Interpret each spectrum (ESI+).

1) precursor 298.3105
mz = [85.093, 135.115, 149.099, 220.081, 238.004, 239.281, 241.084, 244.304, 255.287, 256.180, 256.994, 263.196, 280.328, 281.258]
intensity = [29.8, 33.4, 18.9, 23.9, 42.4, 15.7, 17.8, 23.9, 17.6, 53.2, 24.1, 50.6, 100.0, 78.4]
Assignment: Ion formula probably C19H40NO+. Some main peaks are unassigned, so the spectrum may be mixed. RT 42.2 min.

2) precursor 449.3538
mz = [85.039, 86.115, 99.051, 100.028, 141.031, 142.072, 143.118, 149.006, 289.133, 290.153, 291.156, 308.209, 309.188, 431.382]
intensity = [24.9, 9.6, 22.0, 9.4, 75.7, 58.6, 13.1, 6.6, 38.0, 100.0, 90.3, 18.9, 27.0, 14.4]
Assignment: Fragments with one fitting formula: 143.118 C7H15N2O+, 85.039 C3H5N2O+. RT 46.6 min.

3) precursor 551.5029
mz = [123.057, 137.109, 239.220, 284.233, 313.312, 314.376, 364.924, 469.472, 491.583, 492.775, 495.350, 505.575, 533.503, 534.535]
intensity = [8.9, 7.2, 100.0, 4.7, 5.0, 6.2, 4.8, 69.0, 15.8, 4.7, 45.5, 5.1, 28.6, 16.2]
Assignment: Ion formula C35H67O4+; adduct and structure open. A better scan would help confirm this. Some main peaks are unassigned, so the spectrum may be mixed. RT 46.9 min.

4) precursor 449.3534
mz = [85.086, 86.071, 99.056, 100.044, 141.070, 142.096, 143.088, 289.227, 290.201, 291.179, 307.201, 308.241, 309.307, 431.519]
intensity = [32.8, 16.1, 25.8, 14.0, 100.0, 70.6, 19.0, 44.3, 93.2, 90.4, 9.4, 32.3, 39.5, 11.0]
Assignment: Fragments with one fitting formula: 141.070 C11H9+, 86.071 C3H8N3+. RT 45.5 min.

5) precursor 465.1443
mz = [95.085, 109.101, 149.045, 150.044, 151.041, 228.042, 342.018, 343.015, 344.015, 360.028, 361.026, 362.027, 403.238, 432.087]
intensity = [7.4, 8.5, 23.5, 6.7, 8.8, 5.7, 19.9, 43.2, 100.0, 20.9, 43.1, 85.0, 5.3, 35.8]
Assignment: Fragments with one fitting formula: 109.101 C8H13+, 95.085 C7H11+. RT 50.1 min.

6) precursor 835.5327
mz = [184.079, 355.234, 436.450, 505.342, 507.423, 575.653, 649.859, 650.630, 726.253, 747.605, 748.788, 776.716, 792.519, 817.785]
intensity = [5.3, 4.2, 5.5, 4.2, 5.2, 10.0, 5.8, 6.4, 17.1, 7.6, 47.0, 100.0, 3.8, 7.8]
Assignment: Ion formula probably C43H80O13P+. This ion alone may not settle the call. Some main peaks are unassigned, so the spectrum may be mixed. RT 42.9 min.

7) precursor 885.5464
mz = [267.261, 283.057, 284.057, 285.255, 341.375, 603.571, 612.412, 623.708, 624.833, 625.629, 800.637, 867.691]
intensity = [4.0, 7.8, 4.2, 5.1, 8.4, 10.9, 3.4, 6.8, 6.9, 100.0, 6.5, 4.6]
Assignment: C47H82O13P+; most likely C47H81O13P as [M+H]+. No structure assigned. Class: Glycerophospholipids. A better scan would help confirm this. RT 45.7 min.
Peak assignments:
  283.057 = C9H16O8P+
  603.571 = C40H75O3+

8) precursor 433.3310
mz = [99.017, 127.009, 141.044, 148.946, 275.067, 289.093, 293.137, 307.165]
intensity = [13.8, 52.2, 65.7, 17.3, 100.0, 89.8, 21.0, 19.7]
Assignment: Ion formula probably C27H45O4+. A better scan would help confirm this. Some main peaks are unassigned, so the spectrum may be mixed. RT 42.8 min.

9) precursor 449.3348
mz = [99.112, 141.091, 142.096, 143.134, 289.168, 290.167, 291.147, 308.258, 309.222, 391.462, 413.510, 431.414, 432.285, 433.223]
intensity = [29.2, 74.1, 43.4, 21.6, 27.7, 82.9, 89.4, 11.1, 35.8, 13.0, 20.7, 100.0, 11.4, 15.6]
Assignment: Fragments with one fitting formula: 141.091 C8H13O2+. RT 50.7 min.

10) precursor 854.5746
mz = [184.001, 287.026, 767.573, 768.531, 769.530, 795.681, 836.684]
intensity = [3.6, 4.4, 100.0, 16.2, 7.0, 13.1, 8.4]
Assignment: Ion formula probably C43H85NO13P+. This ion alone may not settle the call. RT 47.2 min.

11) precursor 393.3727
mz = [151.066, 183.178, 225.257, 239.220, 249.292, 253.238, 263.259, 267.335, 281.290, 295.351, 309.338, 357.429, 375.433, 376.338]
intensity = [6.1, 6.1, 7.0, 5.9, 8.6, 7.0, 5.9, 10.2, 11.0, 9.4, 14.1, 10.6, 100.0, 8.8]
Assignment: Ion formula probably C26H49O2+. A better scan would help confirm this. Some main peaks are unassigned, so the spectrum may be mixed. RT 44.0 min.

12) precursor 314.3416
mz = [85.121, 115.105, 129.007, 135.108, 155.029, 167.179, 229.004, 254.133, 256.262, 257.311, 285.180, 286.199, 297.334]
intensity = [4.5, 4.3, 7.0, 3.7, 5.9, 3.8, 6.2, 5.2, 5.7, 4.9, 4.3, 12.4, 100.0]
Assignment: Ion formula probably C20H44NO+. Some main peaks are unassigned, so the spectrum may be mixed. RT 46.6 min.

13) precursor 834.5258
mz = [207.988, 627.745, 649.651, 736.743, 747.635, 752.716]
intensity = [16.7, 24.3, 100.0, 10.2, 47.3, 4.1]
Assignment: Ion formula C44H78NNaO10P+; adduct and structure open. This ion alone may not settle the call. Some main peaks are unassigned, so the spectrum may be mixed. RT 51.3 min.

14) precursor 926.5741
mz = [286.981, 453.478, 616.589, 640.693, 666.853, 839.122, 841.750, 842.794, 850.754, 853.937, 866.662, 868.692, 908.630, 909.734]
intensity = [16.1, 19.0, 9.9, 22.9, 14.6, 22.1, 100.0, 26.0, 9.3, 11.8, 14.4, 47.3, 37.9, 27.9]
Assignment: Ion formula probably C49H85NO13P+. Some main peaks are unassigned, so the spectrum may be mixed. RT 42.8 min.

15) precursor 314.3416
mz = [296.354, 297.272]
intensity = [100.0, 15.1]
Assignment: Ion formula probably C20H44NO+. Some main peaks are unassigned, so the spectrum may be mixed. RT 48.9 min.

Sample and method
Organism: Homo sapiens
Mass spectrometer: LTQ Orbitrap Velos
Treatment: icMERS-CoV infection
Time: 36 h
Method: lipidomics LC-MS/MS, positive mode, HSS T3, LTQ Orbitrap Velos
Material: primary lung fibroblasts
Study: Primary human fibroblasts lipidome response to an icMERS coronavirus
